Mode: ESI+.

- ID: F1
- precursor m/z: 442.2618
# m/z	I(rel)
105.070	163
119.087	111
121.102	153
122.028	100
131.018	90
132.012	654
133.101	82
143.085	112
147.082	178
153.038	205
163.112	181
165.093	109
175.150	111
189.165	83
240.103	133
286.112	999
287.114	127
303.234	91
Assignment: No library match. Tentative formulas, best first: C23H40NO5S+ (score 0.30, explains 83%). By mass alone: 133.101 C10H13+, 121.102 C9H13+, 119.087 C9H11+, 105.070 C8H9+. Retention 316 s.

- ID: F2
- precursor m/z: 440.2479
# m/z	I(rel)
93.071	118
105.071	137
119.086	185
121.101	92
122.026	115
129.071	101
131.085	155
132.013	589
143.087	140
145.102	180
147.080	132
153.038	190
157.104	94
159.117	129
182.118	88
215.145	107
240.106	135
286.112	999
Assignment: C23H38NO5S+; most likely C23H37NO5S as [M+H]+. No structure assigned. Retention 305 s.
Structure candidates, most likely first: LTE4, CCCCCC=CCC=CC=CC=CC(SCC(N)C(=O)O)C(O)CCCC(=O)O as [M+H]+: 0.06 | 14,15-LTE4 (LMFA03020033), CCCCCC(O)C(C=CC=CC=CCC=CCCCC(=O)O)SCC(N)C(=O)O as [M+H]+: 0.05 | eLTB3, CCCCCC=CCC(O)CC=CC=CC(SCC(N)C(=O)O)C(O)CCCC(=O)O as [M+H-H2O]+: 0.03 | none of these: 0.86

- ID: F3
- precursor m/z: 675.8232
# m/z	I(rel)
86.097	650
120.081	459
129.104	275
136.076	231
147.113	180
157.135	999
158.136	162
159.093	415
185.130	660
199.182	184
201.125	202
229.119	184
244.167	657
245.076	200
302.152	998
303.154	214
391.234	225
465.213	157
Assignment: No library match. No formula scored well. By mass alone: 159.093 C10H11N2+, 147.113 C6H15N2O2+, 86.097 C5H12N+. Retention 258 s.

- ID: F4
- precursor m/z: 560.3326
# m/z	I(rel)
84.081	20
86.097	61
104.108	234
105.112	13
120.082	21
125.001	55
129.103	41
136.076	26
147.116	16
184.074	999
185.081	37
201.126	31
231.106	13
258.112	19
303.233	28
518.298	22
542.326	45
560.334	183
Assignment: C28H51NO8P+; most likely C28H50NO8P as [M+H]+. No structure assigned. Class: Glycerophospholipids. Retention 328 s.

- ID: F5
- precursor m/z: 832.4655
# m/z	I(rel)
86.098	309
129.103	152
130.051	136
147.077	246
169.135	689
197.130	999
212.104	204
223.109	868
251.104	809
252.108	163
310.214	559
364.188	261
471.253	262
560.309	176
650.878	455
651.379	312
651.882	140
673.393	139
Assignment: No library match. No formula scored well. By mass alone: 147.077 C5H11N2O3+, 130.051 C5H8NO3+, 86.098 C5H12N+. Retention 263 s.

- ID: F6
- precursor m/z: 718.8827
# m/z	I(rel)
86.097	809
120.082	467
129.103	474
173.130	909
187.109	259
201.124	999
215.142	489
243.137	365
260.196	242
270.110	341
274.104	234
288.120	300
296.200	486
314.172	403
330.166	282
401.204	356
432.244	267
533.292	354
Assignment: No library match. No formula scored well. By mass alone: 86.097 C5H12N+. Retention 262 s.

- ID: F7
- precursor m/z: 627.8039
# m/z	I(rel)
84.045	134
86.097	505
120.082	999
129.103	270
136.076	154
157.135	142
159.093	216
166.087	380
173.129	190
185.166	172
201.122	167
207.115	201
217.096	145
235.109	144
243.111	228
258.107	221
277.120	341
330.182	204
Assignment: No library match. No formula scored well. By mass alone: 86.097 C5H12N+, 84.045 C4H6NO+. Retention 268 s.

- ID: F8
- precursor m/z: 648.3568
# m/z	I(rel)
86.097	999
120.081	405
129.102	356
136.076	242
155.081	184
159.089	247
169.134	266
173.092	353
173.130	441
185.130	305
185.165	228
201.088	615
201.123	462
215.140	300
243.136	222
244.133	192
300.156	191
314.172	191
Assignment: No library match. No formula scored well. By mass alone: 86.097 C5H12N+. Retention 262 s.

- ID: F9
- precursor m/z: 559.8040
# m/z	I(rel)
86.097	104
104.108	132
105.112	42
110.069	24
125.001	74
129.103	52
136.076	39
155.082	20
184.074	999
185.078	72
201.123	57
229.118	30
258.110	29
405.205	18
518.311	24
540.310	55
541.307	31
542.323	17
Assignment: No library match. No formula scored well. By mass alone: 104.108 C5H14NO+, 86.097 C5H12N+. Retention 325 s.

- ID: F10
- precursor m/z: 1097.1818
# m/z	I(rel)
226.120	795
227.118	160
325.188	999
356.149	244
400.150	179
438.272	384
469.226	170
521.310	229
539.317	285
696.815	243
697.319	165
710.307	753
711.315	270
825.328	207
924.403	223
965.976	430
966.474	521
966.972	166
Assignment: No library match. No formula scored well. Retention 270 s.

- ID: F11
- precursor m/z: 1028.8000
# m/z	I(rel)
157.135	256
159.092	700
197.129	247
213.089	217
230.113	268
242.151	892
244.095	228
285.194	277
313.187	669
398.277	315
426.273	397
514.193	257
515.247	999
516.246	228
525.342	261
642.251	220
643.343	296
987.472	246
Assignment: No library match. No formula scored well. By mass alone: 159.092 C10H11N2+, 157.135 C8H17N2O+. Retention 260 s.

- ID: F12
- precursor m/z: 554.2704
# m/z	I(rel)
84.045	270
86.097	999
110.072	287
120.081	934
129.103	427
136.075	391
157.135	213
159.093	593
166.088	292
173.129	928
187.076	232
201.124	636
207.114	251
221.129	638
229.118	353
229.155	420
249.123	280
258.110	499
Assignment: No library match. No formula scored well. By mass alone: 159.093 C10H11N2+, 86.097 C5H12N+, 84.045 C4H6NO+. Retention 252 s.

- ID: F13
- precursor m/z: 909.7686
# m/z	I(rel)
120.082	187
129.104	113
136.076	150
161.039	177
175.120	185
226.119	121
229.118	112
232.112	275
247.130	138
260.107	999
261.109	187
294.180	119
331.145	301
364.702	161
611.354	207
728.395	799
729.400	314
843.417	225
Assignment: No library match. No formula scored well. Retention 275 s.

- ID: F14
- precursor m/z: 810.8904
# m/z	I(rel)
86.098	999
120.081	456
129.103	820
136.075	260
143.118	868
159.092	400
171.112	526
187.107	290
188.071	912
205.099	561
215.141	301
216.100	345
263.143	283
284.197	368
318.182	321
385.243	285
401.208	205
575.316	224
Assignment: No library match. No formula scored well. By mass alone: 86.098 C5H12N+. Retention 266 s.

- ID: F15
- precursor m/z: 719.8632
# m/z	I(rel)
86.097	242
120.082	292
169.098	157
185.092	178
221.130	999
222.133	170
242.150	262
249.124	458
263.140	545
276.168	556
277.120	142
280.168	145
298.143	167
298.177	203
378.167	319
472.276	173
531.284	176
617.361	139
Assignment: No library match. No formula scored well. By mass alone: 86.097 C5H12N+. Retention 255 s.

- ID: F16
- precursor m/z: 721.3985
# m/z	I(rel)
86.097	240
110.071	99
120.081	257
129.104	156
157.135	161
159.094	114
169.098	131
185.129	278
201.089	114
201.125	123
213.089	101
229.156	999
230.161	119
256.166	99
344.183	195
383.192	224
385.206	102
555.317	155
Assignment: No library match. No formula scored well. By mass alone: 157.135 C8H17N2O+, 110.071 C5H8N3+, 86.097 C5H12N+. Retention 271 s.

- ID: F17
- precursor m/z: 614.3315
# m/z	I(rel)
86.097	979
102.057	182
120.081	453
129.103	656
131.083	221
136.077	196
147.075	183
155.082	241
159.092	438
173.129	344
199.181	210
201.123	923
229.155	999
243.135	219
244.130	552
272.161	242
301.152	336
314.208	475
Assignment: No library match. No formula scored well. By mass alone: 159.092 C10H11N2+, 86.097 C5H12N+. Retention 260 s.

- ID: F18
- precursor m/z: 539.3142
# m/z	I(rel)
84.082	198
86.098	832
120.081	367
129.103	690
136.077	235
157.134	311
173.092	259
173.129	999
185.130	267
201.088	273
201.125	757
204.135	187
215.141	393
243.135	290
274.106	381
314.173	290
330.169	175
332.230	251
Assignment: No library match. No formula scored well. By mass alone: 173.092 C7H13N2O3+, 86.098 C5H12N+, 84.082 C5H10N+. Retention 255 s.

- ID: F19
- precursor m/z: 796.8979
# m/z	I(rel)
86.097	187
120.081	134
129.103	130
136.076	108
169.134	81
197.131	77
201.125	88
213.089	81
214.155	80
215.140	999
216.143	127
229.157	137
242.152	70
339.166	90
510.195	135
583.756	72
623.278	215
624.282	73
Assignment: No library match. No formula scored well. By mass alone: 86.097 C5H12N+. Retention 260 s.

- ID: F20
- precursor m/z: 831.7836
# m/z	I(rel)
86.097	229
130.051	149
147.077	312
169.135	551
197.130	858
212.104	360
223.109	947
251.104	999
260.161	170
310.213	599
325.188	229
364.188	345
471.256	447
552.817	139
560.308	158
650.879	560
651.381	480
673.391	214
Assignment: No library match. No formula scored well. By mass alone: 147.077 C5H11N2O3+, 130.051 C5H8NO3+, 86.097 C5H12N+. Retention 262 s.

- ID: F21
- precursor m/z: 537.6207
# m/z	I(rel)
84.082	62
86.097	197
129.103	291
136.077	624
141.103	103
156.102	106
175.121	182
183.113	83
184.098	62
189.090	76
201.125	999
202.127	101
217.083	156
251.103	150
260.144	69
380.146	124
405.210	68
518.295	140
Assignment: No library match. No formula scored well. By mass alone: 141.103 C7H13N2O+, 86.097 C5H12N+, 84.082 C5H10N+. Retention 281 s.

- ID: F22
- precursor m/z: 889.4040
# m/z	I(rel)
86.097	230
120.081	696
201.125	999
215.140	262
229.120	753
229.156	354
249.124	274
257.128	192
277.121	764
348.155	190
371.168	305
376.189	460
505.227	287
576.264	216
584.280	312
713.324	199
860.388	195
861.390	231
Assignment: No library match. No formula scored well. By mass alone: 86.097 C5H12N+. Retention 256 s.

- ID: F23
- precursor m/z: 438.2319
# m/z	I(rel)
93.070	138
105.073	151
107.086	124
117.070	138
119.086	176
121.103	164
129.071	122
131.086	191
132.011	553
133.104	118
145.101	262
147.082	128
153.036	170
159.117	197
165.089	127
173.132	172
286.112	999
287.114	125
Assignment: Tentative composition C23H36NO5S+. Retention 306 s.

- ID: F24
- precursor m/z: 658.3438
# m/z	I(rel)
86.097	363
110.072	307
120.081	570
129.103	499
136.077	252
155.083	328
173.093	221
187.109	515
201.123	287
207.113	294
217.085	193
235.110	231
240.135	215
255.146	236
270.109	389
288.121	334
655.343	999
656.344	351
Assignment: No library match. No formula scored well. By mass alone: 173.093 C7H13N2O3+, 110.072 C5H8N3+, 86.097 C5H12N+. Retention 255 s.

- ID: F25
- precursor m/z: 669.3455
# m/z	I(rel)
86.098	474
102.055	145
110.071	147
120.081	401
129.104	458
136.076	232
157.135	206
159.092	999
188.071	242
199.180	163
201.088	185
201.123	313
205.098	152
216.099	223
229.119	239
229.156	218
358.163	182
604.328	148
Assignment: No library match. No formula scored well. By mass alone: 159.092 C10H11N2+, 157.135 C8H17N2O+, 110.071 C5H8N3+, 102.055 C4H8NO2+, 86.098 C5H12N+. Retention 254 s.

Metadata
Organism or sample type: Kyphosus
Instrument: maXis
Run details: material: gut digesta; extract: 50% MeOH/H2O; gut section: pyloric caeca; method: polar C18, ESI positive, DDA, maXis HD
Study: Fishgut Samples from Kona June 2019
Accession: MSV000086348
